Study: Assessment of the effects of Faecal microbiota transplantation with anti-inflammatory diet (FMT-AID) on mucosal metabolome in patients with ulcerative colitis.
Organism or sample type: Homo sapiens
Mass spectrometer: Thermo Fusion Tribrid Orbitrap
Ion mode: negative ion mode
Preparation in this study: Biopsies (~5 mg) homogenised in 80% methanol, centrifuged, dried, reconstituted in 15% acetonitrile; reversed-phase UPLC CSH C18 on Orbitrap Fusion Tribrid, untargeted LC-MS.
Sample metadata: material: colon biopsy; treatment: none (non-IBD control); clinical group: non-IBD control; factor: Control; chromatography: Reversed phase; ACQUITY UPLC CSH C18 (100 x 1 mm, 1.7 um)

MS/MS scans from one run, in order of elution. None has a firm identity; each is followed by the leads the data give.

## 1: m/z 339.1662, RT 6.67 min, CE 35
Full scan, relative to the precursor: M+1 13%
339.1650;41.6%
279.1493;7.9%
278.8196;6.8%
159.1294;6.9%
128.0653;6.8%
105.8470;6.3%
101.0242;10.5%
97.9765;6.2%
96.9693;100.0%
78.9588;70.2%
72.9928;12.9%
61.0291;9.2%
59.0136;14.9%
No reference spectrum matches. No formula scored well.

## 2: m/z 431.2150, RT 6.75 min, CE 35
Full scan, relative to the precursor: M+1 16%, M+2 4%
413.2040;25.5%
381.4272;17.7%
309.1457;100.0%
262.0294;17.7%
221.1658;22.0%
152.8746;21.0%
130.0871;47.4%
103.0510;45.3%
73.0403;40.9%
Tentative composition C18H31N4O8-. Confidence 0.74.

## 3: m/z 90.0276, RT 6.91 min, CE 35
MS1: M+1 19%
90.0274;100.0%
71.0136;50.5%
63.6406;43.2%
Tentative composition C3H5O3-. What was isolated is the M+1 isotope of that ion. Confidence 0.75.

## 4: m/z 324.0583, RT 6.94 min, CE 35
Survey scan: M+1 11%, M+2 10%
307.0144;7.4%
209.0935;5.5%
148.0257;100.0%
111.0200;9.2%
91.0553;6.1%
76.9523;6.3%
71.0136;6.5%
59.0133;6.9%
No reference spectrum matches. Candidate ion formulas, none certain: C11H18NO6S2- (score 0.62, explains 71%). Top candidate: [M-H]- of C11H19NO6S2. Neutral losses: C6H8O6 to 148.0257.

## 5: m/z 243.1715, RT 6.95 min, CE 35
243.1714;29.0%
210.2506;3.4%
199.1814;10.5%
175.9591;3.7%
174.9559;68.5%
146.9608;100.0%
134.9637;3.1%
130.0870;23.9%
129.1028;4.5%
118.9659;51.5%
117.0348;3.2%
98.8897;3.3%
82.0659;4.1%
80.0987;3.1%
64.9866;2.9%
Tentative composition C12H23N2O3-. Much of the strong signal is not assigned to this ion. The spectrum may be mixed.

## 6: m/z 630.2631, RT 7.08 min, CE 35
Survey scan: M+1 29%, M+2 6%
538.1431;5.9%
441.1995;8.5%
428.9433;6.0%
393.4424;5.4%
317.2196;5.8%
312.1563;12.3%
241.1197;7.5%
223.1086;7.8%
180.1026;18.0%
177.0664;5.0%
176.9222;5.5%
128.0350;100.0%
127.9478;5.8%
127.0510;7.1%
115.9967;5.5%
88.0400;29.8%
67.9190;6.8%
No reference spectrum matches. No formula scored well.

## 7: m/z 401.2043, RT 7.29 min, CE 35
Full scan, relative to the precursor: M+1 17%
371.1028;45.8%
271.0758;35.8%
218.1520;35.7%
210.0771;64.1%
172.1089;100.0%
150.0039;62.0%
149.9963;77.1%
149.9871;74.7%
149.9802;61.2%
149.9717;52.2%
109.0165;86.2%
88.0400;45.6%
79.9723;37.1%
Tentative composition C17H29N4O7-. A better scan would help confirm this. Confidence 0.77.

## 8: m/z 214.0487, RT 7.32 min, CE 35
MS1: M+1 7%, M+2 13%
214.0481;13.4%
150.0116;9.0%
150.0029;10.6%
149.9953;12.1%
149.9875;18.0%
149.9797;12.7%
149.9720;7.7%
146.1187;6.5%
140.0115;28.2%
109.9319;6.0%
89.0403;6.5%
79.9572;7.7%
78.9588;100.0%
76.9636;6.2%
The ion is C5H13NO6P-. A better scan would help confirm this. Confidence 0.97.

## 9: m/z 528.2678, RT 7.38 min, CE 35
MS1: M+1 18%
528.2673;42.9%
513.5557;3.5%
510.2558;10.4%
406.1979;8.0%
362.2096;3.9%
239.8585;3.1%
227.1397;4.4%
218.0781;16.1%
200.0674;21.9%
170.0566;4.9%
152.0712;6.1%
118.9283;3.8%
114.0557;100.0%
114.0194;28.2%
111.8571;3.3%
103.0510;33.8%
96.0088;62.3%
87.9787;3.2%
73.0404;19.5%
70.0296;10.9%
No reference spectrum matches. No formula scored well. Neutral losses: H2O to 510.2558.

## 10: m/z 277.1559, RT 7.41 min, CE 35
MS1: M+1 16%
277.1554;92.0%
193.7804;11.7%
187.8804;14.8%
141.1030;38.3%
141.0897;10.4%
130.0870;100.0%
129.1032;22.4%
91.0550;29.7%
Peaks explained: 141.1030 C7H13N2O-, 130.0870 C6H12NO2-. Tentatively H-Phe-Leu-OH, CC(C)CC(NC(=O)C(N)Cc1ccccc1)C(=O)O or a related isomer (C15H22N2O3, [M-H]-). Confidence 0.65.
Candidates for C15H22N2O3 [M-H]-, with the chance of each: H-Phe-Leu-OH, CC(C)CC(NC(=O)C(N)Cc1ccccc1)C(=O)O (0.17) | Phenylalanylisoleucine, CCC(C)C(NC(=O)C(N)Cc1ccccc1)C(=O)O (0.12) | other (0.71)

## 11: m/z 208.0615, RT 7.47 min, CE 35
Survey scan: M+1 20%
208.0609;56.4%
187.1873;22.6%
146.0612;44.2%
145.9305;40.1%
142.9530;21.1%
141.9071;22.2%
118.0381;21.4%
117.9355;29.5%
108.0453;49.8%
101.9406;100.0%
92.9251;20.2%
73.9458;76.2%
Tentative composition C10H10NO4-. A better scan would help confirm this. Much of the strong signal is not assigned to this ion.

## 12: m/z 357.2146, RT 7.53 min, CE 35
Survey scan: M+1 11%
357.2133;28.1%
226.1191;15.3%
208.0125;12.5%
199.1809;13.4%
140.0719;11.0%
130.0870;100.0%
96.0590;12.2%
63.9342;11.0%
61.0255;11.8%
Tentative composition C16H29N4O5-. Confidence 0.74.
Candidates for C16H30N4O5 [M-H]-, with the chance of each: Asn-Leu-Leu, CC(C)CC(NC(=O)C(CC(C)C)NC(=O)C(N)CC(N)=O)C(=O)O (0.19) | Asn-Ile-Ile, CCC(C)C(NC(=O)C(NC(=O)C(N)CC(N)=O)C(C)CC)C(=O)O (0.07) | Asn-Ile-Leu, CCC(C)C(NC(=O)C(N)CC(N)=O)C(=O)NC(CC(C)C)C(=O)O (0.06) | other (0.68)

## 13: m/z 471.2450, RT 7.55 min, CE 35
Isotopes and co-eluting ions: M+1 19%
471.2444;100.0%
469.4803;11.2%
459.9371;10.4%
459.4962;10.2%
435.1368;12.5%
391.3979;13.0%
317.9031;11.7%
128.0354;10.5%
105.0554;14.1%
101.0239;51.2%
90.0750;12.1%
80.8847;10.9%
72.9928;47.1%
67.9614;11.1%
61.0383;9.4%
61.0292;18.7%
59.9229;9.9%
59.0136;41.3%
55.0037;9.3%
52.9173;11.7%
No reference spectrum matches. Candidate ion formulas, none certain: C20H39O12- (score 0.64, explains 38%).

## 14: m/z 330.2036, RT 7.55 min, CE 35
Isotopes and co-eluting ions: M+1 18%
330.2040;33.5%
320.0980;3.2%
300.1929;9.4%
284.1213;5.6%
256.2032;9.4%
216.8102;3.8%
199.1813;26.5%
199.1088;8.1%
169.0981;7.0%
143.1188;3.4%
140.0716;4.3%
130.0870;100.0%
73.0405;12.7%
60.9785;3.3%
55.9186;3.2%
Fragment formulas: 256.2032 C13H26N3O2-, 199.1813 C11H23N2O-, 130.0870 C6H12NO2-, 73.0405 C2H5N2O-. Tentatively Ser-Leu-Ile, CCC(C)C(NC(=O)C(CC(C)C)NC(=O)C(N)CO)C(=O)O or a related isomer (C15H29N3O5, [M-H]-). Confidence 0.51.
Candidates for C15H29N3O5 [M-H]-, with the chance of each: Ser-Leu-Leu, CC(C)CC(NC(=O)C(CC(C)C)NC(=O)C(N)CO)C(=O)O (0.06) | Ser-Ile-Leu, CCC(C)C(NC(=O)C(N)CO)C(=O)NC(CC(C)C)C(=O)O (0.05) | Ser-Ile-Ile, CCC(C)C(NC(=O)C(NC(=O)C(N)CO)C(C)CC)C(=O)O (0.04) | Ser-Leu-Ile, CCC(C)C(NC(=O)C(CC(C)C)NC(=O)C(N)CO)C(=O)O (0.04) | other (0.81)

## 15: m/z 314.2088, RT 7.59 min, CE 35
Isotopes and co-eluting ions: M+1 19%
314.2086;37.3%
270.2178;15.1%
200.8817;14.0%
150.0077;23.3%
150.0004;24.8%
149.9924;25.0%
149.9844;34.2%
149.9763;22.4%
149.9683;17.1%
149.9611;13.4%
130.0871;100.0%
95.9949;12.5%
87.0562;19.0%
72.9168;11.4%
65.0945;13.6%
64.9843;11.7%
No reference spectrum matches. No formula scored well. Neutral losses: CO2 to 270.2178.
